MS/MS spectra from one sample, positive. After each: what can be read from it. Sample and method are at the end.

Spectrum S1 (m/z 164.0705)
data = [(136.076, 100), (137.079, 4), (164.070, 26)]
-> Ion formula C9H10NO2+; adduct and structure open. This scan alone may not settle the call. Observed at 3.1 min.
Peak assignments: 136.076: C8H10NO+ (loss of CO); 164.070: C9H10NO2+ precursor

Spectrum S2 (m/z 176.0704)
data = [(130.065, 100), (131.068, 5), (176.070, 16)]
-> Likely Indole-3-acetic acid, O=C(O)Cc1c[nH]c2ccccc12 (C10H9NO2, [M+H]+). Likely class: Indoles and derivatives. Observed at 3.2 min.
Possible structures for C10H9NO2 [M+H]+ (probability): Indole-3-acetic acid, O=C(O)Cc1c[nH]c2ccccc12 0.77; not listed 0.23
Peak assignments: 130.065: C9H8N+ indolylmethyl (quinolinium); 176.070: C10H10NO2+ precursor

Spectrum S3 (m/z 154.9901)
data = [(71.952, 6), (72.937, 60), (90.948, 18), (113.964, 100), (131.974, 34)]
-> Likely inorganic or metal-containing ion. Observed at 3.2 min.

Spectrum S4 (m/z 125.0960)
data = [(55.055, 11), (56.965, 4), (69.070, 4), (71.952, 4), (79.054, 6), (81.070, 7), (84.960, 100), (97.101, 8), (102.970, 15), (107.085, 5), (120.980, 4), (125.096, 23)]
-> C8H13O+; most likely C8H12O as [M+H]+. No structure assigned. Some main peaks are unassigned, so the spectrum may be mixed. Observed at 3.3 min.

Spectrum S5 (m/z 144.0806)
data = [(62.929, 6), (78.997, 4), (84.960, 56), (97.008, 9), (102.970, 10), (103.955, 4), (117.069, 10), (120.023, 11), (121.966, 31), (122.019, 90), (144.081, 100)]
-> Ion formula C10H10N+; adduct and structure open. May be an in-source fragment. Some main peaks are unassigned, so the spectrum may be mixed. Observed at 3.3 min.

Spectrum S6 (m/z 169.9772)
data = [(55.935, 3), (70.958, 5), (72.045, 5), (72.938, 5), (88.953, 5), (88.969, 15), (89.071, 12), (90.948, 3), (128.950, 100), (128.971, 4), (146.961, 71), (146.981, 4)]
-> Likely inorganic or metal-containing ion. Observed at 3.3 min.

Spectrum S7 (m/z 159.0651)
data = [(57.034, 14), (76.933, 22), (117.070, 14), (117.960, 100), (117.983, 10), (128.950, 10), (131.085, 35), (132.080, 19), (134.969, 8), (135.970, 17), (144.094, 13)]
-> Tentative composition C7H11O4+. This scan alone may not settle the call. Observed at 3.3 min.

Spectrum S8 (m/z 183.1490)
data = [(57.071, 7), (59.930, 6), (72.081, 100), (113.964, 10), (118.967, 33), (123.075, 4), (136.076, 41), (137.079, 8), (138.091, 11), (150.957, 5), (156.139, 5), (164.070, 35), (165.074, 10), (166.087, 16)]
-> Ion formula C10H19N2O+; adduct and structure open. Some main peaks are unassigned, so the spectrum may be mixed. Observed at 3.3 min.

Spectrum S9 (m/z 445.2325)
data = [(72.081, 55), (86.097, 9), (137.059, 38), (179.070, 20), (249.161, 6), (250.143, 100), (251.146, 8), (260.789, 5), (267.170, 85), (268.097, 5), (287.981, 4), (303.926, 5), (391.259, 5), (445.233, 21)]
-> [M+H]+ of C24H32N2O6; best candidate, uncertain: JBIR-94, COc1cc(CCC(=O)NCCCCNC(=O)CCc2ccc(O)c(OC)c2)ccc1O. Observed at 3.4 min.
Possible structures for C24H32N2O6 [M+H]+ (probability): JBIR-94, COc1cc(CCC(=O)NCCCCNC(=O)CCc2ccc(O)c(OC)c2)ccc1O 0.69; not listed 0.31
Peak assignments: 72.081: C4H10N+; 86.097: C5H12N+; 137.059: C8H9O2+; 179.070: C10H11O3+; 250.143: C14H20NO3+ (loss of C10H13NO3); 267.170: C14H23N2O3+ (loss of C10H10O3); 268.097: C16H14NO3+ (loss of C8H19NO3); 445.233: C24H33N2O6+ precursor

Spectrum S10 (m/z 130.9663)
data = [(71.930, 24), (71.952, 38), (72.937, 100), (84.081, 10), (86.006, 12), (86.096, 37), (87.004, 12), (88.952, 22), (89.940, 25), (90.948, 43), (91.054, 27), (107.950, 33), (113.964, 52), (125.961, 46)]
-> Likely inorganic or metal-containing ion. Observed at 3.5 min.

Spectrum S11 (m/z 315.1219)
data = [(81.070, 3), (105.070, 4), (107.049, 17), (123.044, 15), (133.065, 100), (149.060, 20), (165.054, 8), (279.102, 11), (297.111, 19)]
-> [M+H]+ of C18H18O5; a weak lead is 6-Hydroxyenterolactone, O=C1OCC(Cc2cccc(O)c2)C1Cc1cc(O)ccc1O or something close to it. Observed at 3.6 min.
Possible structures for C18H18O5 [M+H]+ (probability): 5-Hydroxyenterolactone, O=C1OCC(Cc2cccc(O)c2)C1Cc1cc(O)cc(O)c1 0.26; 4'-Hydroxyenterolactone, O=C1OCC(Cc2ccc(O)c(O)c2)C1Cc1cccc(O)c1 0.10; 4-Hydroxyenterolactone, O=C1OCC(Cc2cccc(O)c2)C1Cc1ccc(O)c(O)c1 0.08; 6'-Hydroxyenterolactone, O=C1OCC(Cc2cc(O)ccc2O)C1Cc1cccc(O)c1 0.04; 6-Hydroxyenterolactone, O=C1OCC(Cc2cccc(O)c2)C1Cc1cc(O)ccc1O 0.04; not listed 0.48
Peak assignments: 107.049: C7H7O+; 123.044: C7H7O2+ (loss of C11H12O3); 133.065: C9H9O+ (loss of C9H10O4); 149.060: C9H9O2+ (loss of C9H10O3); 165.054: C9H9O3+ (loss of C9H10O2); 279.102: C18H15O3+ (loss of 2 H2O); 297.111: C18H17O4+ (loss of H2O)

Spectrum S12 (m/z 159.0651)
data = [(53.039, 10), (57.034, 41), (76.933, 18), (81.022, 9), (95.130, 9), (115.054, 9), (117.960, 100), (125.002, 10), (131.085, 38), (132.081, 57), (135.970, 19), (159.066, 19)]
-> Tentative composition C7H11O4+. This scan alone may not settle the call. Observed at 3.7 min.

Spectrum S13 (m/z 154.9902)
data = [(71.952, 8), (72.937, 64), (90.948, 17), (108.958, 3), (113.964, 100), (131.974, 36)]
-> Likely inorganic or metal-containing ion. Observed at 3.7 min.

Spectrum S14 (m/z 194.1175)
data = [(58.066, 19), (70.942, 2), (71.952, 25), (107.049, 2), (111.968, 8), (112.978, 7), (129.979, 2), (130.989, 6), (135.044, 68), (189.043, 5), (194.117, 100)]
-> C11H16NO2+; most likely C11H16NO2 as [M]+. No structure assigned. Observed at 3.7 min.
Possible structures for C11H16NO2 [M]+ (probability): (4-carboxyphenyl)methyl-trimethylazanium, C[N+](C)(C)Cc1ccc(C(=O)O)cc1 0.48; (3-carboxyphenyl)methyl-trimethylazanium, C[N+](C)(C)Cc1cccc(C(=O)O)c1 0.03; not listed 0.49
Peak assignments: 58.066: C3H8N+ (loss of C8H8O2); 135.044: C8H7O2+ (loss of C3H9N); 194.117: C11H16NO2+ precursor

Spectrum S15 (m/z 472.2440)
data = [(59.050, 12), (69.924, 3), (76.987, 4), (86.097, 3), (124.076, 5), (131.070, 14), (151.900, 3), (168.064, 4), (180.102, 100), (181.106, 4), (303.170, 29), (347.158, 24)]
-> Formula candidates: C25H34N3O6+ (score 0.31, explains 75%). Small ions: 131.070 C6H11O3+, 59.050 C3H7O+. Observed at 3.8 min.

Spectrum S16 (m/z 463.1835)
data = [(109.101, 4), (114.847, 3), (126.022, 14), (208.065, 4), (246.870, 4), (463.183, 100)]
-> [M+Na]+ of C24H28N2O6; best candidate, uncertain: Diferuloyl putrescine, COc1cc(C=CC(=O)NCCCCNC(=O)C=Cc2ccc(O)c(OC)c2)ccc1O. Likely class: Cinnamic acids and derivatives. This ion alone may not settle the call. Observed at 3.8 min.
Peak assignments: 109.101: C8H13+; 463.183: C24H28N2NaO6+ precursor

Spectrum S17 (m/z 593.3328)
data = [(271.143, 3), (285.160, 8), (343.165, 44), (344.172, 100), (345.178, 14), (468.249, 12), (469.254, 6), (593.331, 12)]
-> C33H45N4O6+; most likely C33H44N4O6 as [M+H]+. No structure assigned. Observed at 3.8 min.
Possible structures for C33H44N4O6 [M+H]+ (probability): CCC1=C(C)C(Cc2[nH]c(C=C3N=C(CC4NC(=O)C(C)C4CC)C(C)=C3CCC(=O)O)c(CCC(=O)O)c2C)NC1=O (in silico) 0.16; not listed 0.84
Peak assignments: 285.160: C17H21N2O2+; 343.165: C19H23N2O4+; 344.172: C19H24N2O4+•; 468.249: C26H34N3O5+ (loss of C7H11NO); 593.331: C33H45N4O6+ precursor

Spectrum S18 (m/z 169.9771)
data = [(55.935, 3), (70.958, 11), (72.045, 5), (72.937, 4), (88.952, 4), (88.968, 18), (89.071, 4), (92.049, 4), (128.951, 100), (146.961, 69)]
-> Likely inorganic or metal-containing ion. Observed at 3.9 min.

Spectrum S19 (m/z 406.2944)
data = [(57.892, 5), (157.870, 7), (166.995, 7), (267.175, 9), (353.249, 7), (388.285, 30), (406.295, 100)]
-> Tentative composition C24H40NO4+. Observed at 3.9 min.

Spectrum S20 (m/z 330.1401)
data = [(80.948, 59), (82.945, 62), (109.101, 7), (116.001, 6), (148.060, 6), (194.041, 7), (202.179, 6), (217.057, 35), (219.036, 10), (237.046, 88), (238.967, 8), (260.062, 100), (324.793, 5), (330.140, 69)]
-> Ion formula C12H20N5O6+; adduct and structure open. This ion alone may not settle the call. Observed at 4.0 min.

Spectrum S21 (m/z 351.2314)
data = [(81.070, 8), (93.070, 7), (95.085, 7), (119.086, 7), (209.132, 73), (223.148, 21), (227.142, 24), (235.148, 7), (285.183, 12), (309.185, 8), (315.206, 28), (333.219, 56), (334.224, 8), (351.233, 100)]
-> Ion formula C24H31O2+; adduct and structure open. Observed at 4.0 min.

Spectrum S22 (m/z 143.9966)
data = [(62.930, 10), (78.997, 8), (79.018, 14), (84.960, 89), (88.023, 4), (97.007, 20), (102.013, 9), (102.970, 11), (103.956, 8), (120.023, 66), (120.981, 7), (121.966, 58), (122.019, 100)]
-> Likely inorganic or metal-containing ion. This scan alone may not settle the call. Observed at 4.1 min.

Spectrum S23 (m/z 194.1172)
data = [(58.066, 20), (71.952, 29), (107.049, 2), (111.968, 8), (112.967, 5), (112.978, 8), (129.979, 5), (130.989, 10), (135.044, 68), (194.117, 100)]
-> C11H16NO2+; most likely C11H16NO2 as [M]+. No structure assigned. Observed at 4.1 min.
Possible structures for C11H16NO2 [M]+ (probability): (4-carboxyphenyl)methyl-trimethylazanium, C[N+](C)(C)Cc1ccc(C(=O)O)cc1 0.48; (3-carboxyphenyl)methyl-trimethylazanium, C[N+](C)(C)Cc1cccc(C(=O)O)c1 0.03; not listed 0.49
Peak assignments: 58.066: C3H8N+ (loss of C8H8O2); 135.044: C8H7O2+ (loss of C3H9N); 194.117: C11H16NO2+ precursor

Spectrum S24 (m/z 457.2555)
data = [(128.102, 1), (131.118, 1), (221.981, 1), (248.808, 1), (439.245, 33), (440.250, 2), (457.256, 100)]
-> Tentative composition C25H38NaO6+. Observed at 4.2 min.
Peak assignments: 439.245: C25H36NaO5+ (loss of H2O); 457.256: C25H38NaO6+ precursor

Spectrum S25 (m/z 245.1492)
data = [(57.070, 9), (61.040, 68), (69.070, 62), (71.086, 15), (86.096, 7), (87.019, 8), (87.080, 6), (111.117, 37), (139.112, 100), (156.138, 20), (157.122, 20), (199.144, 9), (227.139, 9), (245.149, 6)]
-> [M+H]+ of C11H20N2O4; best candidate, uncertain: 2-(carbamoylcarbamoyl)-2-ethyl-3-methylhexanoic acid, CCCC(C)C(CC)(C(=O)O)C(=O)NC(N)=O. Observed at 4.2 min.
Possible structures for C11H20N2O4 [M+H]+ (probability): 2-(carbamoylcarbamoyl)-2-ethyl-3-methylhexanoic acid, CCCC(C)C(CC)(C(=O)O)C(=O)NC(N)=O 0.67; not listed 0.33
Peak assignments: 57.070: C4H9+ (loss of C7H12N2O4); 69.070: C5H9+ (loss of C6H12N2O4); 71.086: C5H11+ (loss of C6H10N2O4); 86.096: C5H12N+ (loss of C6H9NO4); 87.019: C2H3N2O2+ (loss of C9H18O2); 87.080: C5H11O+ (loss of C6H10N2O3); 111.117: C8H15+ (loss of C3H6N2O4); 139.112: C9H15O+ (loss of C2H6N2O3); 156.138: C9H18NO+ (loss of C2H3NO3); 157.122: C9H17O2+ (loss of C2H4N2O2); 199.144: C10H19N2O2+ (loss of CH2O2); 227.139: C11H19N2O3+ (loss of H2O); 245.149: C11H21N2O4+ precursor

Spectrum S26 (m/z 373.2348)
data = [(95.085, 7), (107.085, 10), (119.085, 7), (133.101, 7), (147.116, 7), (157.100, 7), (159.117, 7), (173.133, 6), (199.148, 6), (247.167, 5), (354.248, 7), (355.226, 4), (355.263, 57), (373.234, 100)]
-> Tentative composition C21H34NaO4+. Observed at 4.3 min.

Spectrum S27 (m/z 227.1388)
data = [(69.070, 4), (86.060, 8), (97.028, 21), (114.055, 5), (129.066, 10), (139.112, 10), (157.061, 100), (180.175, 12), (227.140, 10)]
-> Likely pentobarbital, CCCC(C)C1(CC)C(=O)NC(=O)NC1=O (C11H18N2O3, [M+H]+). Observed at 4.3 min.
Possible structures for C11H18N2O3 [M+H]+ (probability): pentobarbital, CCCC(C)C1(CC)C(=O)NC(=O)NC1=O 0.82; 5-ethyl-5-pentan-3-yl-1,3-diazinane-2,4,6-trione, CCC(CC)C1(CC)C(=O)NC(=O)NC1=O 0.04; Amobarbital, CCC1(CCC(C)C)C(=O)N=C(O)NC1=O 0.03; not listed 0.11
Peak assignments: 69.070: C5H9+ (loss of C6H10N2O3); 86.060: C4H8NO+ (loss of C7H11NO2); 97.028: C5H5O2+ (loss of C6H14N2O); 114.055: C5H8NO2+ (loss of C6H11NO); 129.066: C5H9N2O2+ (loss of C6H10O); 139.112: C9H15O+ (loss of C2H4N2O2); 157.061: C6H9N2O3+ (piece *C1(CC)C(=O)NC(=O)NC1=O); 227.140: C11H19N2O3+ precursor

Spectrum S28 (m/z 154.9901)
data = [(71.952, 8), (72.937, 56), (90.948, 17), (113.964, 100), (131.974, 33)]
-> Likely inorganic or metal-containing ion. Observed at 4.3 min.

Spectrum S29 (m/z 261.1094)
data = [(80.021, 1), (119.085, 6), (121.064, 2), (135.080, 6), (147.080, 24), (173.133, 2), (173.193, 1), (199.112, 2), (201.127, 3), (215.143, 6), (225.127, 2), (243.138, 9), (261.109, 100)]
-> C13H18NaO4+; most likely C13H18O4 as [M+Na]+. No structure assigned. Observed at 4.3 min.
Peak assignments: 119.085: C9H11+ (loss of C4H7NaO4); 121.064: C8H9O+ (loss of C5H9NaO3); 135.080: C9H11O+ (loss of C4H7NaO3); 147.080: C10H11O+ (loss of C3H7NaO3); 261.109: C13H18NaO4+ precursor

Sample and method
Organism or sample type: Rattus
Mass spectrometer: Q Exactive
Preparation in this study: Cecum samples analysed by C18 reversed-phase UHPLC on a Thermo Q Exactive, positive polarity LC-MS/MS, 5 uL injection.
Material: cecum
Method: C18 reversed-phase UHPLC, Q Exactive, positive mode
Project: SEED - Rat Cecum
Keywords: SEED, CMI, rat, cecum
Repository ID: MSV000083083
